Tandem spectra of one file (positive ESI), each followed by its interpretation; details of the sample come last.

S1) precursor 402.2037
[72.080, 35] <C4H10N+>
[102.058, 26]
[109.027, 59] <C6H5O2+>
[121.027, 131] <C5H3N3O+•>
[133.059, 49]
[137.069, 71]
[177.013, 27]
[178.086, 638] <C10H12NO2+>
[184.058, 37]
[194.081, 202] <C10H12NO3+>
[195.082, 38]
[208.098, 89] <C14H12N2+•>
[216.065, 31] <C12H10NO3+ (loss of C9H18N2O2)>
[226.132, 30] <C14H16N3+ (loss of C7H12O5)>
[227.115, 40] <C14H15N2O+ (loss of C7H13NO4)>
[239.108, 75]
[248.171, 41]
[249.159, 48] <C14H21N2O2+ (loss of C7H7NO3)>
[265.156, 62]
[268.062, 42]
[282.180, 115] <C14H24N3O3+ (loss of C7H4O2)>
[402.202, 999] <C21H28N3O5+ (precursor)>
Interpretation: Best ion formula, uncertain: C21H28N3O5+. Likely class: Benzene and substituted derivatives. It comes off at 2.3 min.

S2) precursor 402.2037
[53.038, 90] <C4H5+>
[65.037, 144]
[69.043, 101]
[72.080, 448] <C4H10N+>
[84.078, 131]
[93.033, 121] <C6H5O+>
[98.059, 139] <C5H8NO+>
[120.080, 172] <C8H10N+>
[121.028, 999] <C7H5O2+>
[131.050, 61]
[137.023, 934] <C7H5O3+>
[138.053, 111]
[150.054, 46] <C8H8NO2+>
[159.075, 103] <C6H11N2O3+>
[177.101, 162] <C10H13N2O+>
[178.087, 919] <C10H12NO2+>
[186.077, 80] <C8H12NO4+>
[188.126, 88] <C9H18NO3+>
[194.081, 83] <C10H12NO3+>
[208.095, 104] <C11H14NO3+ (loss of C10H14N2O2)>
[265.155, 49] <C14H21N2O3+ (loss of C7H7NO2)>
[384.187, 91]
Interpretation: Best ion formula, uncertain: C21H28N3O5+. It comes off at 2.3 min.

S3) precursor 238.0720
[41.038, 13]
[57.033, 57] <C3H5O+ (loss of C8H7NO4)>
[68.049, 345] <C4H6N+ (loss of C7H6O5)>
[81.033, 82] <C5H5O+ (loss of C6H7NO4)>
[81.104, 12]
[84.044, 999] <C4H6NO+ (loss of C7H6O4)>
[84.094, 11]
[96.044, 156] <C5H6NO+ (loss of C6H6O4)>
[107.048, 94] <C7H7O+ (loss of C4H5NO4)>
[114.054, 962] <C5H8NO2+ (loss of C6H4O3)>
[135.045, 22]
[142.049, 313] <C6H8NO3+ (loss of C5H4O2)>
[142.102, 17]
[155.069, 30]
[164.070, 204] <C9H10NO2+ (loss of C2H2O3)>
[184.048, 26]
[192.868, 17]
[196.925, 19]
[196.953, 45]
Interpretation: Tentatively O=C(CN1C(=O)CCC1C(=O)O)c1ccco1 (C11H11NO5, [M+H]+). Likely class: Carboxylic acids and derivatives. It comes off at 2.3 min.
Structure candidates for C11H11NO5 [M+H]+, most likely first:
- O=C(CN1C(=O)CCC1C(=O)O)c1ccco1, p=0.53
- other, p=0.47

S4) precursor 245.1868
[41.038, 767] <C3H5+>
[43.053, 153] <C3H7+>
[44.049, 995] <C2H6N+>
[55.017, 163] <C3H3O+ (loss of C9H22N2O2)>
[56.050, 60] <C3H6N+ (loss of C9H19NO3)>
[66.985, 189]
[69.069, 136] <C5H9+ (loss of C7H16N2O3)>
[71.929, 195]
[79.054, 106] <C6H7+ (loss of C6H18N2O3)>
[81.950, 106]
[86.096, 999] <C5H12N+ (loss of C7H13NO3)>
[120.953, 148]
[184.076, 140]
[201.015, 188]
[217.786, 13]
Interpretation: Tentatively Leucylleucine, CC(C)CC(N)C(=O)NC(CC(C)C)C(=O)O or a related isomer (C12H24N2O3, [M+H]+). Likely class: Carboxylic acids and derivatives. It comes off at 2.3 min.
Structure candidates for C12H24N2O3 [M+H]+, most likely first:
- Leucylleucine, CC(C)CC(N)C(=O)NC(CC(C)C)C(=O)O, p=0.66
- H-Leu-Ile-OH, CCC(C)C(NC(=O)C(N)CC(C)C)C(=O)O, p=0.04
- other, p=0.30

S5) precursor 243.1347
[41.038, 361] <C3H5+>
[44.038, 11]
[56.048, 96] <C3H6N+ (loss of C8H13NO4)>
[56.966, 19]
[56.984, 46]
[57.056, 140]
[68.050, 16]
[69.070, 64] <C5H9+ (loss of C6H10N2O4)>
[76.996, 83]
[77.039, 73] <C6H5+ (loss of C5H14N2O4)>
[84.044, 999] <C4H6NO+ (loss of C7H13NO3)>
[86.096, 192] <C5H12N+ (loss of C6H7NO4)>
[91.053, 261] <C7H7+ (loss of C4H12N2O4)>
[93.069, 49] <C7H9+ (loss of C4H10N2O4)>
[96.994, 15]
[103.053, 199] <C8H7+ (loss of C3H12N2O4)>
[132.996, 78]
[169.074, 57]
Interpretation: Best ion formula, uncertain: C11H19N2O4+. It comes off at 2.3 min.
Structure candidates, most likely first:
- Pyroglutamylleucine, CC(C)CC(NC(=O)C1CCC(=O)N1)C(=O)O as [M+H]+, p=0.15
- CC(C)CC1NC(=O)C(CCC(=O)O)NC1=O as [M+H]+, p=0.04
- Glu-Leu, CC(C)CC(NC(=O)C(N)CCC(=O)O)C(=O)O as [M+H-H2O]+, p=0.03
- other, p=0.78

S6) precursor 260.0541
[55.053, 797] <C4H7+>
[55.933, 360]
[57.033, 999] <C3H5O+>
[57.061, 110]
[70.064, 642] <C4H8N+ (loss of C7H3NaO5)>
[71.048, 498]
[78.986, 879]
[80.049, 296] <C5H6N+ (loss of C6H5NaO5)>
[84.082, 162]
[89.036, 527]
[98.059, 549] <C5H8NO+ (loss of C6H3NaO4)>
[118.996, 311] <C3H3O5+ (loss of C8H8NNa)>
[157.073, 423]
[182.915, 712]
[186.055, 117] <C11H8NO2+ (loss of H3NaO3)>
[200.924, 822]
[251.282, 32]
Interpretation: Tentatively O=C(CN1C(=O)CCC1C(=O)O)c1ccco1 (C11H11NO5, [M+Na]+). Another ion of the same compound would help confirm this. It comes off at 2.3 min.

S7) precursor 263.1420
[56.048, 123] <C3H6N+>
[70.064, 580] <C4H8N+ (loss of C7H15NO3S)>
[88.106, 26]
[95.048, 48] <C6H7O+ (loss of C5H16N2O2S)>
[104.052, 999] <C4H10NS+ (loss of C7H13NO3)>
[116.070, 216] <C5H10NO2+ (loss of C6H13NOS)>
[120.081, 257] <C8H10N+ (loss of C3H13NO3S)>
[120.911, 36]
[132.103, 65]
[137.044, 175]
[172.114, 125] <C9H18NS+ (loss of C2H5NO3)>
[178.072, 141]
[192.949, 104]
[199.074, 185]
[215.144, 20]
[225.815, 112]
[226.927, 85]
[227.070, 40]
[246.096, 121]
[263.142, 445] <C11H23N2O3S+ (precursor)>
Interpretation: Likely formula C11H22N2O3S ([M+H]+, ion C11H23N2O3S+). Likely class: Carboxylic acids and derivatives. A better scan would help confirm this. It comes off at 2.3 min.
Structure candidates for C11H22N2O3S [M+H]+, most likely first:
- methionylisoleucine, CCC(C)C(NC(=O)C(N)CCSC)C(=O)O, p=0.34
- other, p=0.66

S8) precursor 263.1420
[45.052, 83]
[55.017, 59] <C3H3O+>
[56.049, 999] <C3H6N+>
[61.010, 218] <C2H5S+>
[70.065, 493] <C4H8N+ (loss of C7H15NO3S)>
[74.059, 339] <C3H8NO+ (loss of C8H15NO2S)>
[86.096, 181] <C5H12N+ (loss of C6H11NO3S)>
[87.100, 46]
[104.052, 777] <C4H10NS+ (loss of C7H13NO3)>
[111.043, 54] <C6H7O2+ (loss of C5H16N2OS)>
[114.053, 65] <C5H8NO2+ (loss of C6H15NOS)>
[120.080, 475] <C8H10N+ (loss of C3H13NO3S)>
[131.069, 196] <C6H11O3+ (loss of C5H12N2S)>
[173.059, 54]
[174.982, 66]
[176.090, 107]
[194.083, 99] <C7H16NO3S+ (loss of C4H7N)>
[199.077, 63] <C10H15O2S+ (loss of CH8N2O)>
[206.044, 66]
[207.114, 62]
[227.069, 102]
[250.068, 82]
Interpretation: Likely formula C11H22N2O3S ([M+H]+, ion C11H23N2O3S+). A better scan would help confirm this. It comes off at 2.3 min.
Structure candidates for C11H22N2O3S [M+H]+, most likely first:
- methionylisoleucine, CCC(C)C(NC(=O)C(N)CCSC)C(=O)O, p=0.30
- other, p=0.70

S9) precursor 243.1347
[41.038, 222] <C3H5+>
[42.034, 25]
[43.053, 90] <C3H7+>
[44.049, 143] <C2H6N+ (loss of C9H13NO4)>
[56.048, 162] <C3H6N+ (loss of C8H13NO4)>
[57.069, 17]
[68.047, 45]
[69.070, 29]
[72.044, 18]
[80.049, 67] <C5H6N+ (loss of C6H13NO4)>
[84.044, 999] <C4H6NO+ (loss of C7H13NO3)>
[86.006, 16]
[86.096, 129] <C5H12N+ (loss of C6H7NO4)>
[92.048, 27]
[96.080, 18]
[99.019, 35]
[103.054, 23]
[113.107, 56] <C6H13N2+ (loss of C5H6O4)>
[124.110, 39]
[141.101, 30]
Interpretation: Likely formula C11H18N2O4 ([M+H]+, ion C11H19N2O4+). It comes off at 2.3 min.
Structure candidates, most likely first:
- Pyroglutamylleucine, CC(C)CC(NC(=O)C1CCC(=O)N1)C(=O)O as [M+H]+, p=0.16
- CC(C)CC1NC(=O)C(CCC(=O)O)NC1=O as [M+H]+, p=0.04
- Glu-Leu, CC(C)CC(NC(=O)C(N)CCC(=O)O)C(=O)O as [M+H-H2O]+, p=0.03
- other, p=0.77

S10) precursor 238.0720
[56.048, 88]
[68.050, 72] <C4H6N+ (loss of C7H6O5)>
[84.045, 141] <C4H6NO+ (loss of C7H6O4)>
[105.033, 36]
[107.045, 44]
[109.027, 49] <C6H5O2+ (loss of C5H7NO3)>
[114.054, 503] <C5H8NO2+ (loss of C6H4O3)>
[126.053, 33]
[142.049, 999] <C6H8NO3+ (loss of C5H4O2)>
[142.097, 27]
[142.180, 13]
[160.037, 11]
[163.041, 20]
[164.071, 38]
[192.065, 114] <C10H10NO3+ (loss of CH2O2)>
[209.877, 27]
Interpretation: Tentatively O=C(CN1C(=O)CCC1C(=O)O)c1ccco1 (C11H11NO5, [M+H]+). Likely class: Carboxylic acids and derivatives. It comes off at 2.3 min.
Structure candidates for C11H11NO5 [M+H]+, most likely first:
- O=C(CN1C(=O)CCC1C(=O)O)c1ccco1, p=0.67
- other, p=0.33

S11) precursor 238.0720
[41.037, 169]
[42.032, 78]
[55.053, 121] <C4H7+ (loss of C7H5NO5)>
[55.934, 39]
[56.964, 92]
[68.048, 999] <C4H6N+ (loss of C7H6O5)>
[77.038, 135] <C6H5+ (loss of C5H7NO5)>
[80.093, 23]
[84.044, 447] <C4H6NO+ (loss of C7H6O4)>
[84.943, 34]
[96.043, 61] <C5H6NO+ (loss of C6H6O4)>
[102.048, 40]
[107.048, 97] <C7H7O+ (loss of C4H5NO4)>
[109.027, 127] <C6H5O2+ (loss of C5H7NO3)>
[114.057, 60]
[117.030, 77]
[117.055, 76] <C5H9O3+ (loss of C6H3NO2)>
[121.037, 43]
[125.047, 88]
[158.061, 74]
[209.872, 55]
[210.875, 179]
Interpretation: Best ion formula, uncertain: C11H12NO5+. It comes off at 2.3 min.

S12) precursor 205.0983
[101.035, 42] <C3H5N2O2+ (loss of C8H8)>
[103.056, 18]
[113.033, 22]
[114.042, 17]
[120.080, 999] <C8H10N+ (loss of C3H3NO2)>
[121.085, 36]
[131.050, 31]
[132.080, 120] <C9H10N+ (loss of C2H3NO2)>
[137.031, 39]
[139.042, 14]
[144.078, 59]
[146.057, 17]
[148.075, 55] <C9H10NO+ (loss of C2H3NO)>
[158.985, 47]
[160.077, 48]
[166.997, 19]
[174.114, 28]
[177.102, 451] <C10H13N2O+ (loss of CO)>
[187.123, 41]
[188.070, 46] <C11H10NO2+ (loss of NH3)>
[205.097, 754] <C11H13N2O2+ (precursor)>
Interpretation: Tentatively O=C1CNC(=O)C(Cc2ccccc2)N1 or a related isomer (C11H12N2O2, [M+H]+). Likely class: Carboxylic acids and derivatives. It comes off at 2.3 min.
Structure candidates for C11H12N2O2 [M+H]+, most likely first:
- O=C1CNC(=O)C(Cc2ccccc2)N1, p=0.55
- other, p=0.45

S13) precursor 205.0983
[55.017, 50] <C3H3O+ (loss of C8H10N2O)>
[58.028, 44] <C2H4NO+ (loss of C9H9NO)>
[73.027, 28]
[77.039, 42] <C6H5+ (loss of C5H8N2O2)>
[86.096, 22]
[91.053, 246] <C7H7+ (loss of C4H6N2O2)>
[103.053, 200] <C8H7+ (loss of C3H6N2O2)>
[105.069, 69] <C8H9+ (loss of C3H4N2O2)>
[114.042, 62]
[118.064, 65] <C8H8N+ (loss of C3H5NO2)>
[120.081, 999] <C8H10N+ (loss of C3H3NO2)>
[121.063, 27]
[131.049, 36]
[132.080, 266] <C9H10N+ (loss of C2H3NO2)>
[133.030, 25]
[144.079, 75]
[146.059, 34]
[152.977, 38]
[154.977, 27]
[159.094, 31]
[177.101, 31]
[187.057, 32]
Interpretation: Tentatively O=C1CNC(=O)C(Cc2ccccc2)N1 or a related isomer (C11H12N2O2, [M+H]+). Likely class: Carboxylic acids and derivatives. It comes off at 2.3 min.
Structure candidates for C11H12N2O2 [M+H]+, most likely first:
- O=C1CNC(=O)C(Cc2ccccc2)N1, p=0.54
- other, p=0.46

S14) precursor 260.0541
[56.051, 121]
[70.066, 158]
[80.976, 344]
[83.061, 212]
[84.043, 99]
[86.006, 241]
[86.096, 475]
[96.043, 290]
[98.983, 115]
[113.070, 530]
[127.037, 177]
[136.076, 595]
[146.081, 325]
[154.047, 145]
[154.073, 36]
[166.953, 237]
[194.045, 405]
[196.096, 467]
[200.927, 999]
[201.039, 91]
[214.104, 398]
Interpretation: Best ion formula, uncertain: C6H15NO8P+. A better scan would help confirm this. Much of the strong signal is not assigned to this ion. It comes off at 2.4 min.

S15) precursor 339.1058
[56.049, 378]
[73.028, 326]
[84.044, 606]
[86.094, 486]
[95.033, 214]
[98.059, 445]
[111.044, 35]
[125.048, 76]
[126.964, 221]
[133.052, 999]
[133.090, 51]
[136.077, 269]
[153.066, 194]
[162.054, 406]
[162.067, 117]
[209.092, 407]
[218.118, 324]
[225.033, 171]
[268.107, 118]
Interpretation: Fragments with one fitting formula: 84.044 C4H6NO+, 73.028 C3H5O2+, 56.049 C3H6N+. Often a marker: 84.044 (glutamate or glutamine fragment); isomers are possible. It comes off at 2.4 min.

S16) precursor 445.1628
[72.079, 799] <C4H10N+>
[85.041, 270]
[86.096, 520] <C5H12N+>
[121.063, 275] <C8H9O+>
[124.996, 375] <C2H2N2NaO3+>
[138.093, 546]
[149.075, 334] <C5H13N2OS+>
[171.057, 691] <C5H12N2NaOS+>
[237.066, 301]
[253.096, 479] <C10H18N2NaO2S+ (loss of C7H12O6)>
[255.078, 479]
[267.131, 442]
[283.109, 279]
[287.054, 206]
[301.120, 696]
[315.096, 430] <C11H20N2NaO5S+ (loss of C6H10O3)>
[343.128, 522] <C13H24N2NaO5S+ (loss of C4H6O3)>
[345.184, 305]
[365.139, 242]
[383.163, 999]
[386.108, 177] <C14H23N2NaO7S+•>
[445.159, 407] <C17H30N2NaO8S+ (precursor)>
Interpretation: Likely formula C17H30N2O8S ([M+Na]+, ion C17H30N2NaO8S+). Another ion of the same compound would help confirm this. It comes off at 2.4 min.

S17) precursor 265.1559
[42.032, 13]
[44.049, 20]
[55.018, 85] <C3H3O+>
[55.054, 434] <C4H7+>
[56.965, 24]
[57.056, 49]
[72.080, 999] <C4H10N+ (loss of C10H11NO3)>
[77.038, 53] <C6H5+ (loss of C8H16N2O3)>
[91.056, 23]
[92.057, 29]
[93.002, 22]
[110.974, 14]
[111.051, 24]
[118.980, 40]
[120.081, 231] <C8H10N+ (loss of C6H11NO3)>
[126.050, 19]
[127.011, 34]
[134.968, 20]
[139.033, 47]
[151.085, 29]
[176.084, 28]
[217.098, 18]
Interpretation: [M+H]+ of C14H20N2O3; probably Valylphenylalanine, CC(C)C(N)C(=O)NC(Cc1ccccc1)C(=O)O or a near isomer. Likely class: Carboxylic acids and derivatives. It comes off at 2.4 min.
Structure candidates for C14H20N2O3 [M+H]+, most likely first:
- Valylphenylalanine, CC(C)C(N)C(=O)NC(Cc1ccccc1)C(=O)O, p=0.78
- other, p=0.22

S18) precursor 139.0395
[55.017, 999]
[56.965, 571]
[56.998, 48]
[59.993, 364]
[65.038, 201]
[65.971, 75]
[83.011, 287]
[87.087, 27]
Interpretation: Composition C7H7O3+; not identified further. Much of the strong signal is not assigned to this ion. It comes off at 2.5 min.

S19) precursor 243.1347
[41.038, 147] <C3H5+>
[44.048, 191] <C2H6N+ (loss of C9H13NO4)>
[56.049, 293] <C3H6N+ (loss of C8H13NO4)>
[57.056, 34]
[69.069, 224] <C5H9+ (loss of C6H10N2O4)>
[75.043, 18]
[84.044, 999] <C4H6NO+ (loss of C7H13NO3)>
[84.079, 25]
[86.096, 233] <C5H12N+ (loss of C6H7NO4)>
[90.020, 13]
[107.012, 25]
[107.048, 20]
[130.063, 11]
[148.037, 24]
Interpretation: Likely formula C11H18N2O4 ([M+H]+, ion C11H19N2O4+). It comes off at 2.5 min.
Structure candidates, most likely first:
- Pyroglutamylleucine, CC(C)CC(NC(=O)C1CCC(=O)N1)C(=O)O as [M+H]+, p=0.16
- CC(C)CC1NC(=O)C(CCC(=O)O)NC1=O as [M+H]+, p=0.04
- Glu-Leu, CC(C)CC(NC(=O)C(N)CCC(=O)O)C(=O)O as [M+H-H2O]+, p=0.03
- other, p=0.77

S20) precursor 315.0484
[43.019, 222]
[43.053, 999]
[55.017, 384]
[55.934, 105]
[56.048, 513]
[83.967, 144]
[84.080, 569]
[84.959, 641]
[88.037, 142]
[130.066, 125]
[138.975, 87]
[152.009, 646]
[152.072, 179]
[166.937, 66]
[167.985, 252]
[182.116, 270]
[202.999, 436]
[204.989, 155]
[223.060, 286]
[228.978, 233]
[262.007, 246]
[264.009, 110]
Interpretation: Fragments with one fitting formula: 84.080 C5H10N+, 56.048 C3H6N+, 55.017 C3H3O+, 43.053 C3H7+, 43.019 C2H3O+. Often a marker: 84.080 (lysine or pipecolate immonium); isomers are possible. It comes off at 2.5 min.

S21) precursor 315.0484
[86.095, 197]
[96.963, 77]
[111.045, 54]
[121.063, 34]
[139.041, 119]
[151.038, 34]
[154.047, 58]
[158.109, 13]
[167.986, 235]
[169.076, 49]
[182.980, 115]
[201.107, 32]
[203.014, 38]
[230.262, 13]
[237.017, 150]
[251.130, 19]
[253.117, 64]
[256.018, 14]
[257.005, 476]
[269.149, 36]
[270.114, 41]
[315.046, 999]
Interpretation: Fragments with one fitting formula: 111.045 C6H7O2+, 86.095 C5H12N+. Often a marker: 86.095 (leucine or isoleucine immonium); isomers are possible. It comes off at 2.5 min.

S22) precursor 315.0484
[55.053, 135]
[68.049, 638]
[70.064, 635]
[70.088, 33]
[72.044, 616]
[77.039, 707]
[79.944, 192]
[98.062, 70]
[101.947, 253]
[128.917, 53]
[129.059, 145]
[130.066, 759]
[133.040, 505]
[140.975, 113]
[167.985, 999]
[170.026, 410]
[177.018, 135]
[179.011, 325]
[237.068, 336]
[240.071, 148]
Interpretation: Fragments with one fitting formula: 77.039 C6H5+, 72.044 C3H6NO+, 70.064 C4H8N+, 68.049 C4H6N+, 55.053 C4H7+. Often a marker: 70.064 (proline immonium); isomers are possible. It comes off at 2.5 min.

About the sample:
Organisms in the study include: Aspergillus parvulus, Aspergillus christenseniae, Talaromyces islandicus, Penicillium cf. griseofulvum
Instrument: 6545 Q-TOF LC/MS
Data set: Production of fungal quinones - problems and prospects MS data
